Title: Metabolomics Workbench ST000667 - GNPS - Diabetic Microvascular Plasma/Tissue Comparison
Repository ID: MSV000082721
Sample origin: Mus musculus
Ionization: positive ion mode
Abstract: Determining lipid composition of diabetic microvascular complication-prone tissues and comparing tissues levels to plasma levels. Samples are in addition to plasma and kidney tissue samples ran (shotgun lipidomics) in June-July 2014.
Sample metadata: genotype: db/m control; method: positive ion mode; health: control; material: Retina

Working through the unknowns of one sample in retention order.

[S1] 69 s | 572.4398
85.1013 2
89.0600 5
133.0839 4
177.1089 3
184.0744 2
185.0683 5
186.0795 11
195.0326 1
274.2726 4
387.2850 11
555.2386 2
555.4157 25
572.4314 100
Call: Neutral losses: NH3 to 555.4157. By mass alone: 89.0600 C4H9O2+, 85.1013 C6H13+. Possible markers: 89.0600 (polyethylene glycol unit).

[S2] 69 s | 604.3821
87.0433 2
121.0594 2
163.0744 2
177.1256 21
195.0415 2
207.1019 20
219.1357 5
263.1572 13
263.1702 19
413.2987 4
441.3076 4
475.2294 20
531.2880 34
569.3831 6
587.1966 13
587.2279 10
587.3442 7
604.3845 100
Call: Ion formula C34H54NO8+; adduct and structure open. This scan alone may not settle the call.

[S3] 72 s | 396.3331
71.0870 7
85.1037 5
89.0602 8 C4H9O2+
101.0607 5 C5H9O2+
133.0854 10 C6H13O3+
149.0233 50
239.1413 5
239.1550 9
249.0749 11
261.1509 6
319.1998 5
379.2083 20
379.2280 4
379.3054 100 C20H43O6+
Call: Ion formula probably C20H46NO6+. This scan alone may not settle the call.
Candidates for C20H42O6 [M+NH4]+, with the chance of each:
  2-[2-[2-[2-(2-decoxyethoxy)ethoxy]ethoxy]ethoxy]ethanol, CCCCCCCCCCOCCOCCOCCOCCOCCO 0.19
  CC(C)CCCCCCCOCCOCCOCCOCCOCCO 0.06
  CCCCCCC(C)CCOCCOCCOCCOCCOCCO 0.03
  CCCCC(C)CCCCOCCOCCOCCOCCOCCO 0.03
  CCCCCCCC(C)COCCOCCOCCOCCOCCO 0.03
  none of these 0.66

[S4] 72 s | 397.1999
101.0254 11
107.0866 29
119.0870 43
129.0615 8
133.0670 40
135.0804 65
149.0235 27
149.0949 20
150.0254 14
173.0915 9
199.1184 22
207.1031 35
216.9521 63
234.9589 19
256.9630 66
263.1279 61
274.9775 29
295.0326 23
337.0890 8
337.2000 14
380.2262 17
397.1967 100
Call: By mass alone: 173.0915 C7H13N2O3+.

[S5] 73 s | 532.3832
121.0632 4
133.0856 7
177.1105 2
233.1892 4 C16H25O+
277.2149 10
315.1794 2 C16H27O6+
321.2469 2
385.2700 5
403.2317 10 C20H35O8+
412.1508 2
489.2602 5
515.3581 43 C28H51O8+
532.3829 100 C28H54NO8+ (precursor)
Call: Tentatively CC(C)(C)CC(C)(C)c1ccc(OCCOCCOCCOCCOCCOCCOCCO)cc1 (C28H50O8, [M+NH4]+). This scan alone may not settle the call.
Candidates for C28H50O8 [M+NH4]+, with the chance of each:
  CC(C)(C)CC(C)(C)c1ccc(OCCOCCOCCOCCOCCOCCOCCO)cc1 0.62
  CCCCCC(C)(C)c1ccc(OCCOCCOCCOCCOCCOCCOCCO)cc1 0.04
  CCCCCCCCc1ccc(OCCOCCOCCOCCOCCOCCOCCO)cc1 0.03
  none of these 0.31

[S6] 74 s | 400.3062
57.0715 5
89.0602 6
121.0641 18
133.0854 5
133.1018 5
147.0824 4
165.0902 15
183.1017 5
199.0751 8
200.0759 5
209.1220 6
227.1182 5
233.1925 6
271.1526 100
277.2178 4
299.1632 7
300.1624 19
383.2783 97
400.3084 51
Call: Ion formula C22H42NO5+; adduct and structure open. This scan alone may not settle the call.

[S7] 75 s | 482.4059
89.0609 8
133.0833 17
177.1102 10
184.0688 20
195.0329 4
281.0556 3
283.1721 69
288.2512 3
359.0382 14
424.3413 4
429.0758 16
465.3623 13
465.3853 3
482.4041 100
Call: Ion formula probably C25H56NO7+. This scan alone may not settle the call.

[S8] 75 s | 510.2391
119.0859 6 C9H11+
297.0853 5
375.1362 22 C20H24O5P+
415.1667 12 C23H28O5P+
493.2132 100 C29H34O5P+
Call: Ion formula probably C29H37NO5P+. This ion alone may not settle the call.

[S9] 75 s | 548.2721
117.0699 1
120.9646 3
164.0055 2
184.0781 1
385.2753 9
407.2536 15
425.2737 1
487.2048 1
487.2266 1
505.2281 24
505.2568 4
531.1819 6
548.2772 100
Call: Ion formula probably C27H44NNaO7P+. This scan alone may not settle the call.

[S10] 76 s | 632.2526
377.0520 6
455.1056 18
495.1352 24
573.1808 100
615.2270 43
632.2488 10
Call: Neutral losses: NH3 to 615.2270, C3H9N to 573.1808. Ranked ion formulas (unconfirmed): C32H42NO10S+, score 0.26.

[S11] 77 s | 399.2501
57.0782 1
143.0095 6
174.9469 3
199.0741 20 C6H16O5P+
214.9585 4
232.9635 3
243.0989 1 C8H20O6P+
256.9562 2
256.9652 8
274.9810 2
275.0126 4
299.1620 31 C12H28O6P+
338.9644 2
338.9733 9
356.9710 3
368.0678 3
399.2490 100 C18H40O7P+ (precursor)
Call: [M+H]+ of C18H39O7P; a weak lead is Tri(butoxyethyl)phosphate, CCCCOCCOP(=O)(OCCOCCCC)OCCOCCCC or something close to it. Class: Organic phosphoric acids and derivatives.
Candidates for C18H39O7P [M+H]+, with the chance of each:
  Tri(butoxyethyl)phosphate, CCCCOCCOP(=O)(OCCOCCCC)OCCOCCCC 0.46
  tris[1-(2-methylpropoxy)ethyl] phosphate, CC(C)COC(C)OP(=O)(OC(C)OCC(C)C)OC(C)OCC(C)C 0.07
  none of these 0.47

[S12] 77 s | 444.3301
59.0635 5
89.0600 10
121.0645 5 C8H9O+
133.0860 7
165.0914 8 C10H13O2+
209.1149 8
233.1916 16
277.2091 12
315.1806 65 C16H27O6+ (*c1ccc(OCCOCCOCCOCCOCCO)cc1)
399.2590 6
427.3068 100 C24H43O6+
444.3315 68 C24H46NO6+ (precursor)
Call: Likely CC(C)(C)CC(C)(C)c1ccc(OCCOCCOCCOCCOCCO)cc1 (C24H42O6, [M+NH4]+). Class: Benzene and substituted derivatives.
Candidates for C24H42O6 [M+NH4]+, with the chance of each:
  CC(C)(C)CC(C)(C)c1ccc(OCCOCCOCCOCCOCCO)cc1 0.73
  CCCCCC(C)(C)c1ccc(OCCOCCOCCOCCOCCO)cc1 0.05
  none of these 0.22

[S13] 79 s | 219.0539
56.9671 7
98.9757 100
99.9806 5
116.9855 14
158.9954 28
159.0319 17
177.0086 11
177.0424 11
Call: Likely metal adduct ion.

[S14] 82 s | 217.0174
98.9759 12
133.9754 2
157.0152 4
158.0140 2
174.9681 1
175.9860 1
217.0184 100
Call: Likely iron adduct ion: FeC10H11NO+.

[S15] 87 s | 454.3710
57.0748 4
59.0627 3
89.0657 6
133.0849 20
149.0222 22
177.1143 6
195.0362 4
260.0747 5
279.1577 5
283.1803 21
419.2590 10
437.2562 4
437.3491 83 C23H49O7+
454.3736 100 C23H52NO7+ (precursor)
Call: Ion formula probably C23H52NO7+. This scan alone may not settle the call.
Candidates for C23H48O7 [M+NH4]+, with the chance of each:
  CCCCCCCCCCCOCCOCCOCCOCCOCCOCCO 0.25
  none of these 0.75

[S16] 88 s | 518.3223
146.9814 11 C2H5NaO4P+
195.0306 3
313.2723 20
335.2626 2
416.9775 2
425.1310 1
459.2466 36 C21H41NaO7P+
483.3187 2
518.3210 100 C24H50NNaO7P+ (precursor)
Call: Tentatively the lipid LPC 16:0 (C24H50NO7P, [M+Na]+). This scan alone may not settle the call.

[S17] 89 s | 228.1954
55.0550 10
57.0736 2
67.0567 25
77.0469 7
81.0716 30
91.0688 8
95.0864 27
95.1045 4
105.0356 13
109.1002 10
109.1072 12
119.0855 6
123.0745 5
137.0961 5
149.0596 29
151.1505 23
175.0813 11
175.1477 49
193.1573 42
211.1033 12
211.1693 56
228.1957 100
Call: Tentatively 1-(heptan-2-ylamino)cyclopentane-1-carboxylic acid, CCCCCC(C)NC1(C(=O)O)CCCC1 (C13H25NO2, [M+H]+).

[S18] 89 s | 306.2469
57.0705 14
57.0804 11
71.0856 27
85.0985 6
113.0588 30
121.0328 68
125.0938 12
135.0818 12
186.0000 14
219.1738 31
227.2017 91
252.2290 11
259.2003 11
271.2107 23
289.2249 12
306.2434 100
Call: Neutral losses: H2O + NH3 to 271.2107. By mass alone: 71.0856 C5H11+, 57.0705 C4H9+.

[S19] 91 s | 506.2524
105.0708 28 C8H9+
119.0494 6 C8H7O+
249.1125 18 C14H17O4+
365.2723 6
369.1722 13 C25H23NO2+•
489.2267 100 C30H33O6+
506.2473 18
Call: Ion formula probably C30H36NO6+.

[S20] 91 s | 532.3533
89.0611 10
133.0880 13
177.1145 4
239.1466 10 C14H23OS+
285.2784 5 C18H37O2+
435.3678 100 C24H51O6+
452.3938 67
515.3802 6
532.3522 25 C24H54NO9S+ (precursor)
Call: [M+NH4]+ of C24H50O9S; a weak lead is CCCCCCCCCCCCCCOCCOCCOCCOCCOCCOS(=O)(=O)O or something close to it.
Candidates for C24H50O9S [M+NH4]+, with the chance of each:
  CCCCCCCCCCCCCCOCCOCCOCCOCCOCCOS(=O)(=O)O 0.54
  none of these 0.46

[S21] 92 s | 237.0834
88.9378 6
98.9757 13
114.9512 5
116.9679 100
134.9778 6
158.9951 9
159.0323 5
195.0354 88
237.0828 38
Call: Likely calcium adduct ion: CaC8H21O3S+.

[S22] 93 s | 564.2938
119.0851 39 C9H11+
133.0683 8
279.1266 11 C18H17NO2+•
413.1966 11 C24H29O6+
547.2675 100 C33H39O7+
564.2953 37 C33H42NO7+ (precursor)
Call: Ion formula probably C33H42NO7+.
